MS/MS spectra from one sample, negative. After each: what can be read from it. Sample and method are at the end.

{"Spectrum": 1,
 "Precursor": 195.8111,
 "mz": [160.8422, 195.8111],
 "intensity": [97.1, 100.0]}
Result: Likely inorganic or metal-containing ion. This scan alone may not settle the call. Retention time: 294 s. Collision energy 30.

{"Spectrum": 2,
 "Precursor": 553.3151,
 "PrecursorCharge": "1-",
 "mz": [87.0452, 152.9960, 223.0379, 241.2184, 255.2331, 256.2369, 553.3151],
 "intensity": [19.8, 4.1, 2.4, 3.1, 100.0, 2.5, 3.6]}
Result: Ion formula probably C26H50O10P-. Retention time: 294 s. Collision energy 30.
Peak assignments: m/z 553.3151 C26H50O10P- (precursor); m/z 255.2331 C16H31O2-; m/z 152.9960 C3H6O5P-; m/z 87.0452 C4H7O2-

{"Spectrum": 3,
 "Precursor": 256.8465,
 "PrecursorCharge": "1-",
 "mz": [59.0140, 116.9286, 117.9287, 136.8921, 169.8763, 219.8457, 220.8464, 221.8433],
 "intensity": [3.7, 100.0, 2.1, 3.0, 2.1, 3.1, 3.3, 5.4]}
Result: Likely inorganic or metal-containing ion. Retention time: 294 s. Collision energy 30.

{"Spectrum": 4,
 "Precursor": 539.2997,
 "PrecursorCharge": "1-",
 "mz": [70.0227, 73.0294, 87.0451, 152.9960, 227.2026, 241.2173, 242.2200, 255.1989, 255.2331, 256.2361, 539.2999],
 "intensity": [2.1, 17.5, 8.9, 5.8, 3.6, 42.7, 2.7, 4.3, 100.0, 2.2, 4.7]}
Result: Ion C25H48O10P-, likely [M-H]- of C25H49O10P; structure open. Likely class: Glycerophospholipids. Retention time: 294 s. Collision energy 30.
Peak assignments: m/z 539.2999 C25H48O10P- (precursor); m/z 255.2331 C16H31O2-; m/z 241.2173 C15H29O2-; m/z 152.9960 C3H6O5P-; m/z 87.0451 C4H7O2-; m/z 73.0294 C3H5O2-

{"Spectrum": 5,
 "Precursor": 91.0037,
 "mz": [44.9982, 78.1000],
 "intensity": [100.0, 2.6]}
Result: The ion is C2H3O4-. This scan alone may not settle the call. Retention time: 295 s. Collision energy 30.
Peak assignments: m/z 44.9982 CHO2- (CH2O2 lost)

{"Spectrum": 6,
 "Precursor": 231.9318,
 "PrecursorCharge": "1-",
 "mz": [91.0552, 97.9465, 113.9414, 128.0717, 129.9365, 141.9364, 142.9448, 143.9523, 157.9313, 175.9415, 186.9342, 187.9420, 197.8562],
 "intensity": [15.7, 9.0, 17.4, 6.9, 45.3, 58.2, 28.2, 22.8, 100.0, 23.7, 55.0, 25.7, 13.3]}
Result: Likely inorganic or metal-containing ion. Retention time: 295 s. Collision energy 30.

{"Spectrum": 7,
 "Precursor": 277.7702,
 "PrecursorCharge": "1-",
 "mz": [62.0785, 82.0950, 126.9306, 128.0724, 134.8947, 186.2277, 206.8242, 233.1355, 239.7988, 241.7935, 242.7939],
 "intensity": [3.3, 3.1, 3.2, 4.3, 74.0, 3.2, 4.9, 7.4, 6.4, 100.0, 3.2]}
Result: Likely inorganic or metal-containing ion. Retention time: 295 s. Collision energy 30.

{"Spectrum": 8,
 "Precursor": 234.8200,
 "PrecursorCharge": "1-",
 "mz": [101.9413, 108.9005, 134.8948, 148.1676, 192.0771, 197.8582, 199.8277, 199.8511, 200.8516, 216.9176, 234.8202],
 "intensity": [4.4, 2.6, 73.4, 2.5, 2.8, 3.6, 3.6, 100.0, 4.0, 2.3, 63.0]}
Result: Likely inorganic or metal-containing ion. Retention time: 295 s. Collision energy 30.

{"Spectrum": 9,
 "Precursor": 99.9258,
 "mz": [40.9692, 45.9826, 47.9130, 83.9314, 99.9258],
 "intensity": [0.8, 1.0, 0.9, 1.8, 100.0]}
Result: Likely inorganic or metal-containing ion. Retention time: 295 s. Collision energy 30.

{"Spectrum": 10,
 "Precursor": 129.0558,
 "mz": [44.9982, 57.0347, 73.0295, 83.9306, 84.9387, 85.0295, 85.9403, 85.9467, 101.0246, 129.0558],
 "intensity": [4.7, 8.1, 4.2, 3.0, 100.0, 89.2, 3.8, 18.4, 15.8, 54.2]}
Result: The ion is C6H9O3-. The spectrum may be mixed. Retention time: 296 s. Collision energy 30.

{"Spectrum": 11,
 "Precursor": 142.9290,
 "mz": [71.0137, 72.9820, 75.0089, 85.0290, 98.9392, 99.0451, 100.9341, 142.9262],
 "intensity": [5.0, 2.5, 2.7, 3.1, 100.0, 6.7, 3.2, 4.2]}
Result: Likely inorganic or metal-containing ion. Retention time: 296 s. Collision energy 30.

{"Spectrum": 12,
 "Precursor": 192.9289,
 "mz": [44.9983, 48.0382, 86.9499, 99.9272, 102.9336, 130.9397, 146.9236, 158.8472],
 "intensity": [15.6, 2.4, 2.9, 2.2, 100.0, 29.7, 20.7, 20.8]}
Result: Likely inorganic or metal-containing ion. Retention time: 296 s. Collision energy 30.

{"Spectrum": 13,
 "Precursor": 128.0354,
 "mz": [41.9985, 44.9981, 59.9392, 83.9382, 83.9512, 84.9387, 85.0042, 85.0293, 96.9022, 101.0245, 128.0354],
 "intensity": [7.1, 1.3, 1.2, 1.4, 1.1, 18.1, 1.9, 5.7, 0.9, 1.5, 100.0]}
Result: The ion is C5H6NO3-. Retention time: 296 s. Collision energy 30.

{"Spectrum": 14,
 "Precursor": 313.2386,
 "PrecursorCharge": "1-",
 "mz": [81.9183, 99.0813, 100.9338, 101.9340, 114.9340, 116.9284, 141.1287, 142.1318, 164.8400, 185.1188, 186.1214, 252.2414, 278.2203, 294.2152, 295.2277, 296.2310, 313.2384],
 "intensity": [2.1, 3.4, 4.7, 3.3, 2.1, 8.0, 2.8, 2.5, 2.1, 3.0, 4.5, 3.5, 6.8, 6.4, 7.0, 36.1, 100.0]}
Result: Ion C18H33O4-, likely [M-H]- of C18H34O4; structure open. Retention time: 296 s. Collision energy 30.

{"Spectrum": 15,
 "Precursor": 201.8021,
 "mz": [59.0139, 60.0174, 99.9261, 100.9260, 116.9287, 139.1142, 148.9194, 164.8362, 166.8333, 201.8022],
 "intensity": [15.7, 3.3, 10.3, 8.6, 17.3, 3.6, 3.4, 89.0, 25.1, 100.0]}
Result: Likely inorganic or metal-containing ion. Retention time: 297 s. Collision energy 30.

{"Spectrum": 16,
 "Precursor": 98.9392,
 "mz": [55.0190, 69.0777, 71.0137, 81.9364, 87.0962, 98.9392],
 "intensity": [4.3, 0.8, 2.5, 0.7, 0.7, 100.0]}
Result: No formula scored well. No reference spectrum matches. Retention time: 297 s. Collision energy 30.

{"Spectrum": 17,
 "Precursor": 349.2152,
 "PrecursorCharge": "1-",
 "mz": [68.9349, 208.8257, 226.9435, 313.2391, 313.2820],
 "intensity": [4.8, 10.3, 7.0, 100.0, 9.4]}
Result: Ion C18H34ClO4-, likely [M+Cl]- of C18H34O4; structure open. Likely class: Fatty Acyls. This scan alone may not settle the call. Retention time: 297 s. Collision energy 30.
Peak assignments: m/z 313.2391 C18H33O4- (HCl lost)

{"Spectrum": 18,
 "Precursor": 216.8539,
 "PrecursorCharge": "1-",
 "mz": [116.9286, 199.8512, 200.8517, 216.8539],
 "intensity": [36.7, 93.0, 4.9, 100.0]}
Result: Likely inorganic or metal-containing ion. Retention time: 297 s. Collision energy 30.

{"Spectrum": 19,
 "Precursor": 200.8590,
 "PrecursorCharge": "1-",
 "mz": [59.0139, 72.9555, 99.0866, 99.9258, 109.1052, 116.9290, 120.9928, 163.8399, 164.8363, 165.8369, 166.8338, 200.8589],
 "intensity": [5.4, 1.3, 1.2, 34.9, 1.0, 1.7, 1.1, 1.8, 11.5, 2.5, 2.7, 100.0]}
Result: Likely inorganic or metal-containing ion. Retention time: 298 s. Collision energy 30.

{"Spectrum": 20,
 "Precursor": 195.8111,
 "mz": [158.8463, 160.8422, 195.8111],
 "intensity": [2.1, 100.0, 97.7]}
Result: Likely inorganic or metal-containing ion. Retention time: 298 s. Collision energy 30.

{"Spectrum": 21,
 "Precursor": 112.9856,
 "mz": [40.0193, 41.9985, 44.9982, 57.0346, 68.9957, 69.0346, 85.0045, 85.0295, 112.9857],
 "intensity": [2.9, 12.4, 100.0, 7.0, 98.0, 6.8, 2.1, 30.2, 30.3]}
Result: The ion is C2F3O2-. Retention time: 298 s. Collision energy 30.

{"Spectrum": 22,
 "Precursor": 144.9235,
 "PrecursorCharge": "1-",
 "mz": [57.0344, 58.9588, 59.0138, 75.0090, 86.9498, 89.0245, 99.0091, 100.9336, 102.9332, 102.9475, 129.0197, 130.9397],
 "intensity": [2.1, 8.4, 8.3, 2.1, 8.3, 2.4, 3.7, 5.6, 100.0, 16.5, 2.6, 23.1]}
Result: Likely inorganic or metal-containing ion. Retention time: 298 s. Collision energy 30.

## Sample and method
Organism: Lacticaseibacillus casei
Instrument: Thermo Orbitrap Exploris 120
Medium: MRS
Genotype: wild type
Material: bacterial cells
Method: negative ion mode, reversed phase
Dose: 1.5 mM
Treatment: hydrogen peroxide oxidative stress
Time: 2 hours
Study: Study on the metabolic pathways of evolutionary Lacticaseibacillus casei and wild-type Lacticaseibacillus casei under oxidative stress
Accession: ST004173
